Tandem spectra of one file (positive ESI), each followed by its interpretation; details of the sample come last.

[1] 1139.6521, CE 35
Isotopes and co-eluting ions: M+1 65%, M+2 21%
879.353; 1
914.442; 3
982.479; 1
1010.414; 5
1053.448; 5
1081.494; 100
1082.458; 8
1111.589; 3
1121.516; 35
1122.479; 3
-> Best ion formula, uncertain: C60H92KN8O11+. Another ion of the same compound would help confirm this. Some main peaks are unassigned, so the spectrum may be mixed. It comes off at 51.6 min.

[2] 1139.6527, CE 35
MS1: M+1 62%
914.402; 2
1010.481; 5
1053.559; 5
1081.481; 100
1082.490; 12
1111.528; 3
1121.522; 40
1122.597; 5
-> Best ion formula, uncertain: C60H92KN8O11+. Another ion of the same compound would help confirm this. Some main peaks are unassigned, so the spectrum may be mixed. It comes off at 51.5 min.

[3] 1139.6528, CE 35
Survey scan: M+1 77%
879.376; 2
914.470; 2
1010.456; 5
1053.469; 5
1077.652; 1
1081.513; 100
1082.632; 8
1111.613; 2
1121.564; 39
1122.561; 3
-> Best ion formula, uncertain: C60H92KN8O11+. Another ion of the same compound would help confirm this. Some main peaks are unassigned, so the spectrum may be mixed. It comes off at 51.6 min.

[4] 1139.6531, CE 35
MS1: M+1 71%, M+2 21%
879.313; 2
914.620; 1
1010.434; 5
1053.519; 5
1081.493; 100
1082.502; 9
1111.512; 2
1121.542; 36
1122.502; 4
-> Best ion formula, uncertain: C60H92KN8O11+. Another ion of the same compound would help confirm this. Some main peaks are unassigned, so the spectrum may be mixed. It comes off at 51.6 min.

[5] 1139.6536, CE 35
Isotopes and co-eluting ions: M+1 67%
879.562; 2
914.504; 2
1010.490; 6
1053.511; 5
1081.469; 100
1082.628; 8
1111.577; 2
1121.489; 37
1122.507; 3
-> Best ion formula, uncertain: C60H92KN8O11+. Another ion of the same compound would help confirm this. Some main peaks are unassigned, so the spectrum may be mixed. It comes off at 51.7 min.

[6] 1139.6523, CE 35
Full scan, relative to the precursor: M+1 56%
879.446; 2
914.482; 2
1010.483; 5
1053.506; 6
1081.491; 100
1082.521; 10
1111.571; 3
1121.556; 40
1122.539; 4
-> Best ion formula, uncertain: C60H92KN8O11+. Another ion of the same compound would help confirm this. Some main peaks are unassigned, so the spectrum may be mixed. It comes off at 51.6 min.

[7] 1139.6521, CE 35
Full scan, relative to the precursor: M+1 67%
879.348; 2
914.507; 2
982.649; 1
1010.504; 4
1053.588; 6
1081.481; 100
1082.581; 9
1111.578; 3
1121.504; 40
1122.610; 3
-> Best ion formula, uncertain: C60H92KN8O11+. Another ion of the same compound would help confirm this. Some main peaks are unassigned, so the spectrum may be mixed. It comes off at 51.8 min.

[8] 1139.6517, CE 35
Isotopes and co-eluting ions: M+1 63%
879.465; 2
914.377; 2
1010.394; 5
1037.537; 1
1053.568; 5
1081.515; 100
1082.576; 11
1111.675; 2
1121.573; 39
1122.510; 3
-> Best ion formula, uncertain: C60H92KN8O11+. Another ion of the same compound would help confirm this. Some main peaks are unassigned, so the spectrum may be mixed. It comes off at 51.8 min.

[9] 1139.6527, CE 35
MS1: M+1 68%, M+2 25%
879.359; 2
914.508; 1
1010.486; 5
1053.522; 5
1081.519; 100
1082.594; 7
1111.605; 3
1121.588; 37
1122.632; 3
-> Best ion formula, uncertain: C60H92KN8O11+. Another ion of the same compound would help confirm this. Some main peaks are unassigned, so the spectrum may be mixed. It comes off at 51.7 min.

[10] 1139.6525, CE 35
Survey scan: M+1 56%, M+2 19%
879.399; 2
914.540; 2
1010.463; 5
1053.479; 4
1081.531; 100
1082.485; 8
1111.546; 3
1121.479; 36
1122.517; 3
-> Best ion formula, uncertain: C60H92KN8O11+. Another ion of the same compound would help confirm this. Some main peaks are unassigned, so the spectrum may be mixed. It comes off at 51.7 min.

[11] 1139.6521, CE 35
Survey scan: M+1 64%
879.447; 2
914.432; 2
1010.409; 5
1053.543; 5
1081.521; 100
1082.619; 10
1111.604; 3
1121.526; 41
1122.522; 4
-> Best ion formula, uncertain: C60H92KN8O11+. Another ion of the same compound would help confirm this. Some main peaks are unassigned, so the spectrum may be mixed. It comes off at 51.7 min.

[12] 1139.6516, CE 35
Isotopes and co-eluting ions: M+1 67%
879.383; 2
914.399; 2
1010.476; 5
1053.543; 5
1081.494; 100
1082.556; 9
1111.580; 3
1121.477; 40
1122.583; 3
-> Best ion formula, uncertain: C60H92KN8O11+. Another ion of the same compound would help confirm this. Some main peaks are unassigned, so the spectrum may be mixed. It comes off at 51.9 min.

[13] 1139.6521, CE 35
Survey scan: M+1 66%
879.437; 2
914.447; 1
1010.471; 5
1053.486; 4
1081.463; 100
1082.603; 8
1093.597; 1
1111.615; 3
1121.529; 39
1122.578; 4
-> Best ion formula, uncertain: C60H92KN8O11+. Another ion of the same compound would help confirm this. Some main peaks are unassigned, so the spectrum may be mixed. It comes off at 51.8 min.

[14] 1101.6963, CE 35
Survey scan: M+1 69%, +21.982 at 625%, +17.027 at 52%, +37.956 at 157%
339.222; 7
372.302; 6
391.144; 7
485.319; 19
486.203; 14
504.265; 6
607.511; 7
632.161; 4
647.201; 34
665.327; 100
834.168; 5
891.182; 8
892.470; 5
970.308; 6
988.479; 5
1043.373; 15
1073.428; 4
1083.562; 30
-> [M+H]+ of C60H92N8O11; a weak lead is Aureobasidin A, CCC(C)C1NC(=O)C2CCCN2C(=O)C(Cc2ccccc2)N(C)C(=O)C(Cc2ccccc2)NC(=O)C(C(C)C)N(C)C(=O)C(C(C)CC)OC(=O)C(C(C)(C)O)N(C)C(=O)C(CC(C)C)NC(=O)C(C(C)C)N(C)C1=O or something close to it. It comes off at 51.9 min.
Structure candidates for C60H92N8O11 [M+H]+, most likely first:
- Aureobasidin A, CCC(C)C1NC(=O)C2CCCN2C(=O)C(Cc2ccccc2)N(C)C(=O)C(Cc2ccccc2)NC(=O)C(C(C)C)N(C)C(=O)C(C(C)CC)OC(=O)C(C(C)(C)O)N(C)C(=O)C(CC(C)C)NC(=O)C(C(C)C)N(C)C1=O: 0.56
- CCC(C)C1OC(=O)C(C(C)(C)O)N(C)C(=O)C(CC(C)C)NC(=O)C(C(C)C)N(C)C(=O)C(CC(C)C)NC(=O)C2CCCN2C(=O)C(Cc2ccccc2)N(C)C(=O)C(Cc2ccccc2)NC(=O)C(C(C)C)N(C)C1=O: 0.05
- CCC(C)C1NC(=O)C2CCCN2C(=O)C(Cc2ccccc2)N(C)C(=O)C(Cc2ccccc2)NC(=O)C(C(C)C)N(C)C(=O)C(C(C)CC)OC(=O)C(C(O)CC)N(C)C(=O)C(CC(C)C)NC(=O)C(C(C)C)N(C)C1=O: 0.03
- other: 0.36
Peak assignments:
- m/z 647.201 C32H31N4O11+
- m/z 372.302 C23H38N3O+
- m/z 339.222 C13H31N4O6+

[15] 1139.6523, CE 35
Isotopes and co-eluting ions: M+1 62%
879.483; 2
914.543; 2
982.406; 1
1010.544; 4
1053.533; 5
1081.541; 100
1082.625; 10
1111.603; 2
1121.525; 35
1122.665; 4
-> Best ion formula, uncertain: C60H92KN8O11+. Another ion of the same compound would help confirm this. Some main peaks are unassigned, so the spectrum may be mixed. It comes off at 51.9 min.

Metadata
Study organism: Spinacia oleracea
Mass spectrometer: LTQ-FT (Thermo Fisher Scientific)
Sample: organism: Spinacia oleracea; tissue: leaf; treatment: UV cut film; cultivar: Wasesaradaakari
Repository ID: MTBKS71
